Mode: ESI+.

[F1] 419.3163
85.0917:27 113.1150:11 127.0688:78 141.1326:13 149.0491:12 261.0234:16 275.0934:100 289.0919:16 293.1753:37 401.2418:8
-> Ion formula probably C26H43O4+. This scan alone may not settle the call. Much of the strong signal is not assigned to this ion. Eluted at 801 s.

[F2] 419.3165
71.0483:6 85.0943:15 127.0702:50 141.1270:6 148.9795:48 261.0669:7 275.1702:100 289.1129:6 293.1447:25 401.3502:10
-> Ion formula probably C26H43O4+. This scan alone may not settle the call. Much of the strong signal is not assigned to this ion. Eluted at 868 s.

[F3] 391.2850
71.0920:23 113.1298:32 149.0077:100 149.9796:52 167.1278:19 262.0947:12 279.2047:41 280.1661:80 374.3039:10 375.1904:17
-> Composition C24H39O4+; not identified further. This scan alone may not settle the call. Much of the strong signal is not assigned to this ion. Eluted at 828 s.

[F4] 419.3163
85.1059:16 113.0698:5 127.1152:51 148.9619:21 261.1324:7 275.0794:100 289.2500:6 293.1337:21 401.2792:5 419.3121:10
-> Composition C26H43O4+; not identified further. This scan alone may not settle the call. Much of the strong signal is not assigned to this ion. Eluted at 832 s.

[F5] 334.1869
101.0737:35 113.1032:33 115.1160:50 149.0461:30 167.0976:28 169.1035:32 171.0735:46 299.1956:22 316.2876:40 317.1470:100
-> Formula: undetermined. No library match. Eluted at 808 s.

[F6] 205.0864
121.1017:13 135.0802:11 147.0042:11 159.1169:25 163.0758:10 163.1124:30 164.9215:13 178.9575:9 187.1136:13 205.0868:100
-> Ion formula probably C12H13O3+. This scan alone may not settle the call. Eluted at 778 s.

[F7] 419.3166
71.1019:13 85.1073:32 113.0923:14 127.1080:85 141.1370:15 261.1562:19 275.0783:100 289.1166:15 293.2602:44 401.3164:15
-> Composition C26H43O4+; not identified further. This scan alone may not settle the call. Much of the strong signal is not assigned to this ion. Eluted at 781 s.

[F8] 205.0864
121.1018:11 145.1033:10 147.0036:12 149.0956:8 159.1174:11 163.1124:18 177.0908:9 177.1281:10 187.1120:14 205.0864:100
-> Ion formula probably C12H13O3+. This scan alone may not settle the call. Eluted at 850 s.

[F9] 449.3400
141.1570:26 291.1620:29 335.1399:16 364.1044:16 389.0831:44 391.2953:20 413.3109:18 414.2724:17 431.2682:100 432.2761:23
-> Ion formula probably C26H45N2O4+. This scan alone may not settle the call. Much of the strong signal is not assigned to this ion. Eluted at 786 s.

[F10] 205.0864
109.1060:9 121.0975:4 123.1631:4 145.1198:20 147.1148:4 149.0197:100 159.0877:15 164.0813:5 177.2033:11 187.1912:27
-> Ion formula probably C12H13O3+. This scan alone may not settle the call. Much of the strong signal is not assigned to this ion. Eluted at 820 s.

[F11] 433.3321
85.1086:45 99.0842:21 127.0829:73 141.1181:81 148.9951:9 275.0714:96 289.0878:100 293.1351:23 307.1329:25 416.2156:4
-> Ion formula probably C27H45O4+. This scan alone may not settle the call. Much of the strong signal is not assigned to this ion. Eluted at 860 s.

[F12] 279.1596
149.0238:100[C8H5O3+] 279.1578:5[C16H23O4+ (precursor)]
-> C16H23O4+; most likely C16H22O4 as [M+H]+. No structure assigned. Class: Benzene and substituted derivatives. (p = 0.86). Eluted at 787 s.
Structure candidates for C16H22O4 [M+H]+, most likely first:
- 28% Octyl hydrogen phthalate, CCCCCCCCOC(=O)c1ccccc1C(=O)O
- 6% Diisobutyl phthalate, CC(C)COC(=O)c1ccccc1C(=O)OCC(C)C
- 5% Dibutyl phthalate, CCCCOC(=O)c1ccccc1C(=O)OCCCC
- 61% none of these

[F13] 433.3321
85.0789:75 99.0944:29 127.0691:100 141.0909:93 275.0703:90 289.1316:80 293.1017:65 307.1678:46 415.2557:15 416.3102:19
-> Ion formula probably C27H45O4+. This scan alone may not settle the call. Much of the strong signal is not assigned to this ion. Eluted at 833 s.

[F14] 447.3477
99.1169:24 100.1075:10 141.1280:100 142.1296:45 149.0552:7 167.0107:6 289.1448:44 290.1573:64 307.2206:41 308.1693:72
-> Ion formula probably C28H47O4+. Much of the strong signal is not assigned to this ion. Eluted at 889 s.

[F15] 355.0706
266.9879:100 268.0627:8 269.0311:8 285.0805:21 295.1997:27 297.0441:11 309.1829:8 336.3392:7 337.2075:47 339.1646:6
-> Reads as siloxane background ion. This scan alone may not settle the call. (p = 0.93). Eluted at 825 s.

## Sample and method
Mass spectrometer: LTQ Velos ETD
Run type: blank
Method: LC-MS/MS lipidomics, positive mode
Data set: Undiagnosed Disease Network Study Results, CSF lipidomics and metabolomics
